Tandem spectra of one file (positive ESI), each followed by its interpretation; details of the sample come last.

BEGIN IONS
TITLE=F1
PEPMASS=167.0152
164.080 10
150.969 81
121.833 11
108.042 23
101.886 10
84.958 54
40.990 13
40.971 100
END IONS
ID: Reads as inorganic or metal-containing ion. Estimated probability 0.65. It comes off at 13.1 min.

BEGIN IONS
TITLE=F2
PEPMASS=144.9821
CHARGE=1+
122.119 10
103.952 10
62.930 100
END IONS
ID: Reads as inorganic or metal-containing ion. Estimated probability 0.80. It comes off at 13.2 min.

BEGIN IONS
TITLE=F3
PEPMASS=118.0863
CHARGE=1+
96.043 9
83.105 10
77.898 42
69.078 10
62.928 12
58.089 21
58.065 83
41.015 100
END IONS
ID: Neutral losses: C2H4O2 to 58.065. It comes off at 13.5 min.

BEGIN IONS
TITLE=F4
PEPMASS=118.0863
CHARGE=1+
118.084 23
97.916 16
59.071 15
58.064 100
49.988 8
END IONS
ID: Ion formula probably C5H12NO2+. Estimated probability 0.77. It comes off at 13.7 min.

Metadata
Sample: method: Q-TOF LC-MS/MS positive mode; run type: pooled QC
Dataset: Metabolomics Workbench ST000331 - GNPS - Effects of Zinc on GI tract metabolites (Part 2: Prostate)
